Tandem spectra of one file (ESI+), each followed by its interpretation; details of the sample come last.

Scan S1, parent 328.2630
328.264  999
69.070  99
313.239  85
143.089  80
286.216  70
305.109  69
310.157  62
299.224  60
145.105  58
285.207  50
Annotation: Ion formula probably C22H34NO+. tR 196 s.

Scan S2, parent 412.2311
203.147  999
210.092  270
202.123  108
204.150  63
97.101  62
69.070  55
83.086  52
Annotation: Formula candidates: C25H34NO2S+ (97% of fragment height). The first would be C25H33NO2S as [M+H]+. Assuming C25H34NO2S+: assigned ions: 210.092 C14H12NO+, 203.147 C11H23OS+, 202.123 C13H16NO+, 97.101 C7H13+, 83.086 C6H11+, 69.070 C5H9+. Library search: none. tR 197 s.

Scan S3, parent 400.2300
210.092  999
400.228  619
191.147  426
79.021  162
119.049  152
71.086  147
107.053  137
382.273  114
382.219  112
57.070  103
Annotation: Neutral losses: H2O to 382.219. Formula candidates: C24H34NO2S+ (81% of fragment height). The first would be C24H33NO2S as [M+H]+. Assuming C24H34NO2S+: assigned ions: 382.219 C24H32NOS+, 210.092 C14H12NO+, 191.147 C10H23OS+, 119.049 C8H7O+, 107.053 C4H11OS+, 79.021 C2H7OS+, 71.086 C5H11+, 57.070 C4H9+. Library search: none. tR 198 s.

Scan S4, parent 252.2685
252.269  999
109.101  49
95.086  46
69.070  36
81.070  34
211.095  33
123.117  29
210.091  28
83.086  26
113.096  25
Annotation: Ion formula probably C17H34N+. Confidence 0.81. tR 199 s.
Fragment ions: 69.070 C5H9+ | 81.070 C6H9+ | 83.086 C6H11+ | 95.086 C7H11+ | 109.101 C8H13+ | 123.117 C9H15+ | 252.269 C17H34N+ precursor

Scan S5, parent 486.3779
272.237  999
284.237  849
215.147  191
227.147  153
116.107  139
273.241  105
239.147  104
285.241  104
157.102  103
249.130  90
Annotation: Small ions: 157.102 C12H13+. Formula candidates: C31H52NOS+ (91% of fragment height). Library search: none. tR 200 s.

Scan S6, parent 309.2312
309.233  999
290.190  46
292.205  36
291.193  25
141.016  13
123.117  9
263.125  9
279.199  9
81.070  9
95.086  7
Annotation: Neutral losses: NH3 to 292.205. Small ions: 123.117 C9H15+, 95.086 C7H11+, 81.070 C6H9+. No formula scored well. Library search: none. tR 200 s.

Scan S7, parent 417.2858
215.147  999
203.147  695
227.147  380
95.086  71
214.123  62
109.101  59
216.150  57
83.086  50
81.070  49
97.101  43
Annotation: Small ions: 109.101 C8H13+, 95.086 C7H11+, 83.086 C6H11+. No formula scored well. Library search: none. tR 204 s.

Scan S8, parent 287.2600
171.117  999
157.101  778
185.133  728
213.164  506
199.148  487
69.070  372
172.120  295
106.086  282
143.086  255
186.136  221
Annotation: Small ions: 69.070 C5H9+. No formula scored well. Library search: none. tR 205 s.

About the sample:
Source given for the study: environmental samples
MS platform: Q Exactive
Preparation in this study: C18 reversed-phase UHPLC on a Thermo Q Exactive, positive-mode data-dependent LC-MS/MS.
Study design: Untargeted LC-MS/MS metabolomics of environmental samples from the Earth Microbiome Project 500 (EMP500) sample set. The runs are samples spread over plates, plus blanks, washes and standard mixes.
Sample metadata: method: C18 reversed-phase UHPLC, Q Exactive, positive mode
Project: EMP 500 Metabolomics
